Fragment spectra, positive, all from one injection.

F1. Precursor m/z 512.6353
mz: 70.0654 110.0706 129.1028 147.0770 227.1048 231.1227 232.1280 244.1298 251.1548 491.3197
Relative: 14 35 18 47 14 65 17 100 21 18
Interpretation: Small ions: 147.0770 C5H11N2O3+, 129.1028 C6H13N2O+, 70.0654 C4H8N+. RT = 271 s

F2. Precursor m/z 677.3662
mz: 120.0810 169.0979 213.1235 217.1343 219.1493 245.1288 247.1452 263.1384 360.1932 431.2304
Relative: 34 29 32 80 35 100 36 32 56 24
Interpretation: [M+H]+ of C36H48N6O7; probably CC(NC(=O)C(NC(=O)C(N)Cc1ccccc1)C(C)C)C(=O)N1CCCC1C(=O)NC(Cc1ccccc1)C(=O)N1CCCC1C(=O)O or a near isomer. (p = 0.75). RT = 272 s.
Possible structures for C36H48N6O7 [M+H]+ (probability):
  CC(NC(=O)C(NC(=O)C(N)Cc1ccccc1)C(C)C)C(=O)N1CCCC1C(=O)NC(Cc1ccccc1)C(=O)N1CCCC1C(=O)O 0.75
  not listed 0.25
Peak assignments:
  m/z 120.0810 C8H10N+
  m/z 169.0979 C8H13N2O2+
  m/z 213.1235 C10H17N2O3+
  m/z 217.1343 C13H17N2O+
  m/z 219.1493 C13H19N2O+
  m/z 245.1288 C14H17N2O2+
  m/z 247.1452 C14H19N2O2+
  m/z 263.1384 C14H19N2O3+
  m/z 431.2304 C22H31N4O5+

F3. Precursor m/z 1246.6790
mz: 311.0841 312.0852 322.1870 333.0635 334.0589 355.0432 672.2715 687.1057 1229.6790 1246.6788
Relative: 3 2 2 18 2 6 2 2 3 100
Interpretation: Tentative composition C56H92N15O17+. (p = 0.66). RT = 274 s.
Peak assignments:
  m/z 1229.6790 C56H91N15O16+•
  m/z 1246.6788 C56H92N15O17+ precursor

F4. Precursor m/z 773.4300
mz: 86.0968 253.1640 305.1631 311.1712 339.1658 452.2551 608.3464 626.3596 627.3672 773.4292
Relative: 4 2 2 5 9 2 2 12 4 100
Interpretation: Ion C36H57N10O9+, likely [M+H]+ of C36H56N10O9; structure open. (p = 0.71). RT = 275 s.
Peak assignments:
  m/z 86.0968 C5H12N+
  m/z 452.2551 C26H34N3O4+
  m/z 773.4292 C36H57N10O9+ precursor

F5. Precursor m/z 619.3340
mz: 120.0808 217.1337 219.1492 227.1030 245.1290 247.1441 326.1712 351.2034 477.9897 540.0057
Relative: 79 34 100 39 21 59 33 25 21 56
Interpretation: Small ions: 120.0808 C8H10N+. Possible markers: 120.0808 (phenylalanine immonium). RT = 280 s

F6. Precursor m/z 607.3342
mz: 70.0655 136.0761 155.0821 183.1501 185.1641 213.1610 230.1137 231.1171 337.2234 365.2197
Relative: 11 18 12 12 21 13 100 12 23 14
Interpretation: Small ions: 155.0821 C7H11N2O2+, 136.0761 C8H10NO+, 70.0655 C4H8N+. Possible markers: 136.0761 (tyrosine immonium). RT = 282 s

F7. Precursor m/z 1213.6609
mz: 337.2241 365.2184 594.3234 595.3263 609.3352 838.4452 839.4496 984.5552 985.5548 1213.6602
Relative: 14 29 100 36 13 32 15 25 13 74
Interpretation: Tentative composition C61H89N12O14+. (p = 0.83). RT = 282 s.
Peak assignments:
  m/z 337.2241 C17H29N4O3+
  m/z 1213.6602 C61H89N12O14+ precursor

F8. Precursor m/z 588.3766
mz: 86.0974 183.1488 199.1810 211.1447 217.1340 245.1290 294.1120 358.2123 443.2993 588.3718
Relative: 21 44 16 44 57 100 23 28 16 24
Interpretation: [M+H]+ of C31H49N5O6; a weak lead is CCC(C)C(NC(=O)C1CCCN1C(=O)C(N)Cc1ccccc1)C(=O)NC(CC(C)C)C(=O)NC(C(=O)O)C(C)C or something close to it. (p = 0.52). RT = 285 s.
Possible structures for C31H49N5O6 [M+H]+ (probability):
  CCC(C)C(NC(=O)C(NC(=O)C1CCCN1C(=O)C(N)Cc1ccccc1)C(C)CC)C(=O)NC(C(=O)O)C(C)C 0.15
  CCC(C)C(NC(=O)C1CCCN1C(=O)C(N)Cc1ccccc1)C(=O)NC(CC(C)C)C(=O)NC(C(=O)O)C(C)C 0.04
  not listed 0.81
Peak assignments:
  m/z 86.0974 C5H12N+
  m/z 183.1488 C10H19N2O+
  m/z 199.1810 C11H23N2O+
  m/z 211.1447 C11H19N2O2+
  m/z 217.1340 C13H17N2O+
  m/z 245.1290 C14H17N2O2+
  m/z 294.1120 C18H16NO3+
  m/z 358.2123 C20H28N3O3+
  m/z 443.2993 C22H41N3O6+•
  m/z 588.3718 C31H50N5O6+ precursor

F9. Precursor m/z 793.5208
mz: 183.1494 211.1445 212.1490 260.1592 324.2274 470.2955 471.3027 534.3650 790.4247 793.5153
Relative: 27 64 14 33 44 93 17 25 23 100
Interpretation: Tentative composition C39H69N8O9+. (p = 0.59). RT = 290 s.
Peak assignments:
  m/z 183.1494 C10H19N2O+
  m/z 211.1445 C11H19N2O2+
  m/z 793.5153 C39H69N8O9+ precursor

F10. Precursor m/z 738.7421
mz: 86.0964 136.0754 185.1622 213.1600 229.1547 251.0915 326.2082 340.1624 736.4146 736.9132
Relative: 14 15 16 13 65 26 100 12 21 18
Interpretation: Small ions: 136.0754 C8H10NO+, 86.0964 C5H12N+. RT = 295 s

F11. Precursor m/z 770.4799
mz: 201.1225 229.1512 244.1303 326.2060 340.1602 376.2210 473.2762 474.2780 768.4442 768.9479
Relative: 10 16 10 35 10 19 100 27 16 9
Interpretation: Ion C40H64N7O8+, likely [M+H]+ of C40H63N7O8; structure open. This scan alone may not settle the call. (p = 0.89). RT = 297 s.
Possible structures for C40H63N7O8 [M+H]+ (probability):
  CC(C)CC(NC(=O)C(Cc1ccccc1)NC(=O)C1CCCN1C(=O)C1CCCN1C(=O)C(NC(=O)C(NC(=O)C(N)C(C)C)C(C)C)C(C)C)C(=O)O (in silico) 0.13
  not listed 0.87
Peak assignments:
  m/z 473.2762 C25H37N4O5+

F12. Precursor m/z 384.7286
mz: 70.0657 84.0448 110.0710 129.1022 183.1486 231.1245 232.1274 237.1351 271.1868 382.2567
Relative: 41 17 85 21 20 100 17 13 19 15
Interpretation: Small ions: 129.1022 C6H13N2O+, 110.0710 C5H8N3+, 84.0448 C4H6NO+, 70.0657 C4H8N+. Possible markers: 110.0710 (histidine immonium), 84.0448 (glutamate or glutamine fragment), 70.0657 (proline immonium). RT = 298 s

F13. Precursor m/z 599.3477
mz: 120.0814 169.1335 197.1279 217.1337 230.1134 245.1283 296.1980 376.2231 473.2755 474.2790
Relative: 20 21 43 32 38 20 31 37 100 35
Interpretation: Small ions: 169.1335 C9H17N2O+, 120.0814 C8H10N+. Possible markers: 120.0814 (phenylalanine immonium). RT = 298 s

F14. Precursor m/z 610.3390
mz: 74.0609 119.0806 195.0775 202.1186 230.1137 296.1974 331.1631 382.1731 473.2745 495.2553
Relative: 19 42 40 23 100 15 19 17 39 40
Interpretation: Unassigned. RT = 298 s

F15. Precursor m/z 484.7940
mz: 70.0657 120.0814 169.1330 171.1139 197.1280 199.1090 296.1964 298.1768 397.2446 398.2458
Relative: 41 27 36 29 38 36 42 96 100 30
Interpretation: Small ions: 120.0814 C8H10N+, 70.0657 C4H8N+. Possible markers: 120.0814 (phenylalanine immonium), 70.0657 (proline immonium). RT = 301 s

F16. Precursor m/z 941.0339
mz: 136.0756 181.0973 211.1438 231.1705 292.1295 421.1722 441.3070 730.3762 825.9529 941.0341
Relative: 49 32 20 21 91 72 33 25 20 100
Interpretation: Small ions: 136.0756 C8H10NO+. Possible markers: 136.0756 (tyrosine immonium). RT = 301 s

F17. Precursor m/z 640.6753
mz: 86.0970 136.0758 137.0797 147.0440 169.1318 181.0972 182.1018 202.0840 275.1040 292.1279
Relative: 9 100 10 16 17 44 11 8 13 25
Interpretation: Small ions: 136.0758 C8H10NO+, 86.0970 C5H12N+. Possible markers: 136.0758 (tyrosine immonium). RT = 303 s

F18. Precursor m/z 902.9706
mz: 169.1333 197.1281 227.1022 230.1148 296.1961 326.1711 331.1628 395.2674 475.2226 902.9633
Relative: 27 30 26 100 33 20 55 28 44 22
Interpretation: Small ions: 169.1333 C9H17N2O+. RT = 304 s

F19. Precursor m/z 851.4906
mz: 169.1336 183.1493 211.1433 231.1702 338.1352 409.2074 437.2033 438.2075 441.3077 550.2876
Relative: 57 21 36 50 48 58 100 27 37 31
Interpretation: Small ions: 169.1336 C9H17N2O+. RT = 316 s

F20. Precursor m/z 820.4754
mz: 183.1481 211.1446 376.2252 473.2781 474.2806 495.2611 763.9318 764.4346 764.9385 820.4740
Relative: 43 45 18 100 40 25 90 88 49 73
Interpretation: Unknown. RT = 319 s

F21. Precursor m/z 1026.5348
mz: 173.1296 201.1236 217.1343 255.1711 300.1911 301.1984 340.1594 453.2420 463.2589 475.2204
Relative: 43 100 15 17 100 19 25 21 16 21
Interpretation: No annotation. RT = 325 s

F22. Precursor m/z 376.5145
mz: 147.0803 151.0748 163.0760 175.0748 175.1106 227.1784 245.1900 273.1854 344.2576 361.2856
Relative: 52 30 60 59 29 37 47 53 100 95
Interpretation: Unknown. RT = 329 s

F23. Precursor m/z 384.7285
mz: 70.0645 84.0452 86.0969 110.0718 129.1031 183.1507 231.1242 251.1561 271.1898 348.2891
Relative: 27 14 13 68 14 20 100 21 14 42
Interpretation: Small ions: 110.0718 C5H8N3+, 86.0969 C5H12N+. Possible markers: 110.0718 (histidine immonium). RT = 332 s

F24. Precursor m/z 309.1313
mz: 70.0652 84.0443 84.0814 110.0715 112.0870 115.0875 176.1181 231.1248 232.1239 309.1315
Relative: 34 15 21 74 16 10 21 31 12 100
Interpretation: Small ions: 112.0870 C5H10N3+, 110.0715 C5H8N3+, 84.0814 C5H10N+, 84.0443 C4H6NO+, 70.0652 C4H8N+. Possible markers: 110.0715 (histidine immonium), 84.0814 (lysine or pipecolate immonium), 84.0443 (glutamate or glutamine fragment). RT = 348 s

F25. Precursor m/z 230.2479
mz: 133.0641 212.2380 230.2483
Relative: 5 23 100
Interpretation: Ion C14H32NO+, likely [M+H]+ of C14H31NO; structure open. This scan alone may not settle the call. (p = 0.91). RT = 355 s.
Peak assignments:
  m/z 212.2380 C14H30N+ loss of H2O
  m/z 230.2483 C14H32NO+ precursor

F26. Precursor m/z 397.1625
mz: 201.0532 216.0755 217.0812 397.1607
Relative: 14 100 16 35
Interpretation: Likely C=CCc1cc(OC)c(OC(C)C(O)c2ccc(O)c(OC)c2)c(OC)c1 (C21H26O6, [M+Na]+). (p = 0.78). RT = 380 s.
Possible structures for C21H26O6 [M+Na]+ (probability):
  C=CCc1cc(OC)c(OC(C)C(O)c2ccc(O)c(OC)c2)c(OC)c1 0.78
  not listed 0.22
Peak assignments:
  m/z 201.0532 C10H10NaO3+
  m/z 216.0755 C11H13NaO3+•
  m/z 397.1607 C21H26NaO6+ precursor

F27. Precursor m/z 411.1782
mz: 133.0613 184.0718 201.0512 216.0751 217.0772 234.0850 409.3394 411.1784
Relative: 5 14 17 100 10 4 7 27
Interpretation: Ion C22H28NaO6+, likely [M+Na]+ of C22H28O6; structure open. This scan alone may not settle the call. (p = 0.76). RT = 406 s.
Possible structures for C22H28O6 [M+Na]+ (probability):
  C=CCc1cc(OC)c(OC(C)C(O)c2ccc(OC)c(OC)c2)c(OC)c1 0.27
  C=CCc1cc(OC)c(OC(C)C(OC)c2ccc(O)c(OC)c2)c(OC)c1 0.18
  not listed 0.55
Peak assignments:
  m/z 216.0751 C11H13NaO3+•
  m/z 411.1784 C22H28NaO6+ precursor

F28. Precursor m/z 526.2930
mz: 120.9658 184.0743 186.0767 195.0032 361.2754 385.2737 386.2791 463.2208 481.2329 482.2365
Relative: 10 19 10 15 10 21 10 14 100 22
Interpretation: Composition C27H45NO7P+; not identified further. This scan alone may not settle the call. RT = 413 s

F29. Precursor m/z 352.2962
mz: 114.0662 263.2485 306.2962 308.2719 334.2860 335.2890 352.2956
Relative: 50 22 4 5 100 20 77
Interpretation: Ion C20H38N3O2+, likely [M+H]+ of C20H37N3O2; structure open. (p = 0.82). RT = 418 s.
Peak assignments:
  m/z 114.0662 C4H8N3O+
  m/z 263.2485 C17H31N2+ loss of C3H7NO2
  m/z 334.2860 C20H36N3O+ loss of H2O
  m/z 352.2956 C20H38N3O2+ precursor

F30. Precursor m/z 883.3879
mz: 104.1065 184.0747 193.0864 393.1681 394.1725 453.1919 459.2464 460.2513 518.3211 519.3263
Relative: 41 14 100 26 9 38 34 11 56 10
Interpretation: Composition C48H60NaO14+; not identified further. This scan alone may not settle the call. (p = 0.97). RT = 424 s.
Possible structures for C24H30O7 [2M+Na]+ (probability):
  C=CCc1cc(OC)c(OC(C)C(OC(C)=O)c2ccc(OC)c(OC)c2)c(OC)c1 0.30
  C=CCc1ccc(OC)c(OC(C)C(OC(C)=O)c2ccc(OC)c(OC)c2)c1OC 0.14
  Piperkadsin b, C=CCC1(C(C)C(OC(C)=O)c2ccc(OC)c(OC)c2)C=C(OC)C(OC)=CC1=O 0.05
  not listed 0.51
Peak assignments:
  m/z 193.0864 C11H13O3+
  m/z 393.1681 C22H26NaO5+
  m/z 453.1919 C26H29O7+
  m/z 518.3211 C28H47NaO7+•

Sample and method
Source given for the study: food metagenome
Mass spectrometer: maXis
Preparation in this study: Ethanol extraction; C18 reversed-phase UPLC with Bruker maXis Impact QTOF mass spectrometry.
Sample: extract: ethanol; material: food; method: C18 RP-UPLC, Bruker maXis Impact QTOF
Project: ONR - Human Diet - QTOF
